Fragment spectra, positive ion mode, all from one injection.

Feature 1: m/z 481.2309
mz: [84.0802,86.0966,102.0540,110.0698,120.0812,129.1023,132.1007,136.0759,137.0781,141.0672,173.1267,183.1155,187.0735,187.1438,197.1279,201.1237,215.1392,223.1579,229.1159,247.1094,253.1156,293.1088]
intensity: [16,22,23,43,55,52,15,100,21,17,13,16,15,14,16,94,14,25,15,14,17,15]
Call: Low-mass fragments fit 136.0759 C8H10NO+, 129.1023 C6H13N2O+, 86.0966 C5H12N+, 84.0802 C5H10N+. Elutes at 191 s.

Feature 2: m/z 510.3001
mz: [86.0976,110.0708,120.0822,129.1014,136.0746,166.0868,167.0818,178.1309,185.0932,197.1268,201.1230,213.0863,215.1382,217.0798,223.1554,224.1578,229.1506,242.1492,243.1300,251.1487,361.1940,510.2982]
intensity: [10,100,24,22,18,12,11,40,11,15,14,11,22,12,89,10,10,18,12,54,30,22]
assignment: [null,"C5H8N3+",null,"C6H13N2O+","C8H10NO+","C9H12NO2+","C8H11N2O2+",null,null,"C8H15N5O+•","C9H17N2O3+","C9H13N2O4+","C10H19N2O3+","C6H11N5O4+•","C11H19N4O+",null,null,"C11H20N3O3+","C6H19N4O6+",null,"C14H27N5O6+•","C23H40N7O6+ (precursor)"]
Call: Ion C23H40N7O6+, likely [M+H]+ of C23H39N7O6; structure open. Elutes at 191 s.

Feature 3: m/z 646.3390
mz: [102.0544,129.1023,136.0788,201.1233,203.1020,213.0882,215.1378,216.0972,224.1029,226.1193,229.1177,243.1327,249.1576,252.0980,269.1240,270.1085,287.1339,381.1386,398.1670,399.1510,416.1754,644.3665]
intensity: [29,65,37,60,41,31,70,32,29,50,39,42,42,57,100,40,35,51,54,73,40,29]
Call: Low-mass fragments fit 129.1023 C6H13N2O+, 102.0544 C4H8NO2+. Elutes at 192 s.

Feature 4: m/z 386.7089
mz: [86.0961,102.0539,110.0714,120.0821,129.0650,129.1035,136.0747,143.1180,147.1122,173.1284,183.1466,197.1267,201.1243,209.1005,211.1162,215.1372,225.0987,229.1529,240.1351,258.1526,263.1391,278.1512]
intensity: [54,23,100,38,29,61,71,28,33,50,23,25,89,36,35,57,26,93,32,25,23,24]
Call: Low-mass fragments fit 173.1284 C8H17N2O2+, 147.1122 C6H15N2O2+, 143.1180 C7H15N2O+, 129.0650 C5H9N2O2+, 86.0961 C5H12N+. Elutes at 192 s.

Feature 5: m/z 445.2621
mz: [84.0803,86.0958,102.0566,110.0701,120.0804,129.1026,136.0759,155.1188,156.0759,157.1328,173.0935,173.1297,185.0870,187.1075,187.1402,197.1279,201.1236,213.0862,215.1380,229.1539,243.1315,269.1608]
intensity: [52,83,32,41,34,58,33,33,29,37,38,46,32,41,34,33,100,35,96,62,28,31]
assignment: ["C5H10N+","C5H12N+",null,"C5H8N3+","C8H10N+","C6H13N2O+","C8H10NO+",null,"C6H10N3O2+","C8H17N2O+","C10H11N3+•",null,null,"C8H15N2O3+",null,"C10H17N2O2+","C9H17N2O3+","C9H13N2O4+","C10H19N2O3+","C11H21N2O3+",null,"C12H21N4O3+ (loss of C8H16O4)"]
Call: Ion C20H37N4O7+, likely [M+H]+ of C20H36N4O7; structure open. Elutes at 196 s.

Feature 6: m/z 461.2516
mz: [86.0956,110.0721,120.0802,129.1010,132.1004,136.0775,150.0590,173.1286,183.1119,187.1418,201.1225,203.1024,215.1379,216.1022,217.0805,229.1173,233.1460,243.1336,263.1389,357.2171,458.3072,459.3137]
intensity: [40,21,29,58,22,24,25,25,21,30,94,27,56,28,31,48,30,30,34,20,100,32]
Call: Low-mass fragments fit 120.0802 C8H10N+, 86.0956 C5H12N+. Elutes at 193 s.

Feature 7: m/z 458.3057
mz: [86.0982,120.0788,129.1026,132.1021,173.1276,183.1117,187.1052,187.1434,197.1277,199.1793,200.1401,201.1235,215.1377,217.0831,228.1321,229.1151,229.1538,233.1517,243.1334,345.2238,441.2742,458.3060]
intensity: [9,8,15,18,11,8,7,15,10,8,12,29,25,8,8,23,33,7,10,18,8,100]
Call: Low-mass fragments fit 132.1021 C6H14NO2+, 129.1026 C6H13N2O+. Elutes at 194 s.

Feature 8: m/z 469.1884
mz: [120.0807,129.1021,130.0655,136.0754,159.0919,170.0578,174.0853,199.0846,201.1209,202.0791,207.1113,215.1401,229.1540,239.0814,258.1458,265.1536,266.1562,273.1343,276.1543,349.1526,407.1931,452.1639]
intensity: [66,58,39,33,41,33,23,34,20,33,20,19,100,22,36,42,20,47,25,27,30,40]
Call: Low-mass fragments fit 159.0919 C10H11N2+, 136.0754 C8H10NO+, 130.0655 C9H8N+, 129.1021 C6H13N2O+, 120.0807 C8H10N+. Elutes at 196 s.

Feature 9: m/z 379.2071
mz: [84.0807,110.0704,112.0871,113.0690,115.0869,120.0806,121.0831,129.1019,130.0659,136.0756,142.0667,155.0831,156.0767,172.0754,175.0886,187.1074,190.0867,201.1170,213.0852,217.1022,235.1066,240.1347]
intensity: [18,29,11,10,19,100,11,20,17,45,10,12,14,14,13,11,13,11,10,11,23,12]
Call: Low-mass fragments fit 136.0756 C8H10NO+, 129.1019 C6H13N2O+, 120.0806 C8H10N+, 115.0869 C5H11N2O+, 110.0704 C5H8N3+, 84.0807 C5H10N+. Elutes at 198 s.

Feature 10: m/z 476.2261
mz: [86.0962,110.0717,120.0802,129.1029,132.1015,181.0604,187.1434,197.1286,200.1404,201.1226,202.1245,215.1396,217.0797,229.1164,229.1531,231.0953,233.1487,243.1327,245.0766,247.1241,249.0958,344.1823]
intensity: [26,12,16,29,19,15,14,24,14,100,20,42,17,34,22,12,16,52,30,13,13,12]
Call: Low-mass fragments fit 132.1015 C6H14NO2+, 120.0802 C8H10N+, 86.0962 C5H12N+. Elutes at 194 s.

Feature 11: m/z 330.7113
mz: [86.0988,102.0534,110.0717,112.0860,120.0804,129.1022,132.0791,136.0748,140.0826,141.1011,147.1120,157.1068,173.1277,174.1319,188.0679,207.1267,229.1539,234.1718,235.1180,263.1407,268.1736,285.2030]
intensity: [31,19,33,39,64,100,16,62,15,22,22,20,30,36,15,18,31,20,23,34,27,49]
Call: Low-mass fragments fit 129.1022 C6H13N2O+, 120.0804 C8H10N+, 112.0860 C5H10N3+. Elutes at 195 s.

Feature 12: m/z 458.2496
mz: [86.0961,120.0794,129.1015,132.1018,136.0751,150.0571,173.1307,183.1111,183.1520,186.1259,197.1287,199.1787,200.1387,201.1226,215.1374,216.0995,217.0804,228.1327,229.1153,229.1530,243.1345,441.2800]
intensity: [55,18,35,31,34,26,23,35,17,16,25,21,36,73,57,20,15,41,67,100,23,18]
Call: Low-mass fragments fit 132.1018 C6H14NO2+, 86.0961 C5H12N+. Elutes at 197 s.

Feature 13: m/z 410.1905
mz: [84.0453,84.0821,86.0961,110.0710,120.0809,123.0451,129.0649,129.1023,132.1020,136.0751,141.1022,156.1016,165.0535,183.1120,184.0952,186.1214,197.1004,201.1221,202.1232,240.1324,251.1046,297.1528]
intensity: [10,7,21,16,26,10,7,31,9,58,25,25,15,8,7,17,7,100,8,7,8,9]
assignment: [null,null,"C5H12N+","C5H8N3+","C8H10N+",null,"C5H9N2O2+","C6H13N2O+","C6H14NO2+","C8H10NO+","C7H13N2O+","C8H14NO2+","C9H9O3+","C9H15N2O2+",null,null,null,"C9H17N2O3+",null,null,null,null]
Call: [M+H]+ of C19H27N3O7; a weak lead is Leu-Asp-Tyr, CC(C)CC(N)C(=O)NC(CC(=O)O)C(=O)NC(Cc1ccc(O)cc1)C(=O)O or something close to it. Likely class: Polypeptides. Elutes at 192 s.

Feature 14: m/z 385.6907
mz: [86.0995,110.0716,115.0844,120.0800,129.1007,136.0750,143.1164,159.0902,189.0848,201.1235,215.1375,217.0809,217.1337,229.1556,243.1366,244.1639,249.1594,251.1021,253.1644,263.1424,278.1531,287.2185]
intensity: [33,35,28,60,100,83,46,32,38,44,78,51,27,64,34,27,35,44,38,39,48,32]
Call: Low-mass fragments fit 120.0800 C8H10N+. Elutes at 195 s.

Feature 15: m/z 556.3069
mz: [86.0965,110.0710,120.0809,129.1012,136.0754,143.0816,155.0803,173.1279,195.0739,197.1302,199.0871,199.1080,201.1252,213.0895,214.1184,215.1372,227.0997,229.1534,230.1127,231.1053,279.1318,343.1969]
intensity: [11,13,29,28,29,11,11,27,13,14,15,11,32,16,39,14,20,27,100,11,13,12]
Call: Low-mass fragments fit 143.0816 C6H11N2O2+, 136.0754 C8H10NO+, 120.0809 C8H10N+, 110.0710 C5H8N3+, 86.0965 C5H12N+. Elutes at 191 s.

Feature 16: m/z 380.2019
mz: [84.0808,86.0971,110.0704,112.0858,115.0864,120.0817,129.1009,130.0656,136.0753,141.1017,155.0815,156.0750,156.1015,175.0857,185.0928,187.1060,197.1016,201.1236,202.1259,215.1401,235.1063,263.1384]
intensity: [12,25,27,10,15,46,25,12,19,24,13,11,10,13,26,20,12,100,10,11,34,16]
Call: Low-mass fragments fit 156.1015 C8H14NO2+, 155.0815 C7H11N2O2+, 141.1017 C7H13N2O+, 136.0753 C8H10NO+, 115.0864 C5H11N2O+, 110.0704 C5H8N3+, 84.0808 C5H10N+. Elutes at 194 s.

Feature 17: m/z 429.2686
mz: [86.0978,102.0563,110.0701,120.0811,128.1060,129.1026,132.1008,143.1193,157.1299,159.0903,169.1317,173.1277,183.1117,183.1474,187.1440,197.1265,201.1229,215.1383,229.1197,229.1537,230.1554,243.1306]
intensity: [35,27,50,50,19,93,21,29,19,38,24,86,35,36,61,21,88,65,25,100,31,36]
assignment: [null,null,"C5H8N3+","C8H10N+","C7H14NO+","C6H13N2O+","C6H14NO2+",null,null,null,null,"C8H17N2O2+","C9H15N2O2+",null,"C9H19N2O2+",null,"C9H17N2O3+","C10H19N2O3+","C13H15N3O+•","C11H21N2O3+",null,null]
Call: Tentative composition C20H37N4O6+. A better scan would help confirm this. Elutes at 198 s.

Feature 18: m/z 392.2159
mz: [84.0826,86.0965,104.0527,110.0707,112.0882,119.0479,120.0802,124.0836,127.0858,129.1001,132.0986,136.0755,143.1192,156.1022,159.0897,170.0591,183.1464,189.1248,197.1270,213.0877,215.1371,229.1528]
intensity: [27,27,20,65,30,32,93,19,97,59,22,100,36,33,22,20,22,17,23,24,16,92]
assignment: [null,"C5H12N+",null,"C5H8N3+",null,"C6H5N3+•","C8H10N+",null,"C6H11N2O+",null,null,"C8H10NO+",null,"C8H14NO2+",null,"C11H8NO+",null,"C11H15N3+•",null,null,null,null]
Call: Ion C20H30N3O5+, likely [M+H]+ of C20H29N3O5; structure open. A better scan would help confirm this. Elutes at 191 s.
Candidates for C20H29N3O5 [M+H]+, with the chance of each: Tyr-Pro-Ile, CCC(C)C(NC(=O)C1CCCN1C(=O)C(N)Cc1ccc(O)cc1)C(=O)O 15%; Tyr-Pro-Leu, CC(C)CC(NC(=O)C1CCCN1C(=O)C(N)Cc1ccc(O)cc1)C(=O)O 8%; none of these 77%

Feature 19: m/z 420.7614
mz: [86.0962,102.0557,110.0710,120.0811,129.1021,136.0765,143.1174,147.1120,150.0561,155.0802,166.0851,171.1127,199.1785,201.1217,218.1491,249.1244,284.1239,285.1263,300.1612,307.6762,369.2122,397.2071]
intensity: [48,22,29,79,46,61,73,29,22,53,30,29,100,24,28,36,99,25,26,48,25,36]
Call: Low-mass fragments fit 171.1127 C8H15N2O2+, 147.1120 C6H15N2O2+, 143.1174 C7H15N2O+, 129.1021 C6H13N2O+, 120.0811 C8H10N+, 110.0710 C5H8N3+, 86.0962 C5H12N+. Elutes at 197 s.

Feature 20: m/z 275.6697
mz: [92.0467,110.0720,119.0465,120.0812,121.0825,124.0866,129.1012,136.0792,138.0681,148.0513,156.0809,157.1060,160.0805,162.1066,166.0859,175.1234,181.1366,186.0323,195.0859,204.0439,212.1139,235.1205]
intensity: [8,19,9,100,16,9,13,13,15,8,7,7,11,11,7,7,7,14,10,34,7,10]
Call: Unknown. Elutes at 195 s.

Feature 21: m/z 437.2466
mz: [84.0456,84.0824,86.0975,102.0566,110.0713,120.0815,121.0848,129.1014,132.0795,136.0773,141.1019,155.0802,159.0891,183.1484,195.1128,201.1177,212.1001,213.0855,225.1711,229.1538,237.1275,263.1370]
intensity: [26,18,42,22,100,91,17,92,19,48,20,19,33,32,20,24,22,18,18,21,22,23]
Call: Low-mass fragments fit 141.1019 C7H13N2O+, 110.0713 C5H8N3+. Elutes at 192 s.

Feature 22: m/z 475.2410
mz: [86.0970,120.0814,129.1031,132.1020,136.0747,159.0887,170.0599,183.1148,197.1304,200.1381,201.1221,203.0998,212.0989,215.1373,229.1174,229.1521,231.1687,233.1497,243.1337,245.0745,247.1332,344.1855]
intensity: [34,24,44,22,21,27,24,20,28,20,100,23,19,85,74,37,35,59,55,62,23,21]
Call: Low-mass fragments fit 132.1020 C6H14NO2+. Elutes at 195 s.

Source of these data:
Source: Homo sapiens
Acquired on: maXis
Clinical group: cystic fibrosis
Method: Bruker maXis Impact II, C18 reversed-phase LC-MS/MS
Extract: ethyl acetate and methanol
Material: sputum
Data set: Longitudinal CF Sputum Samples
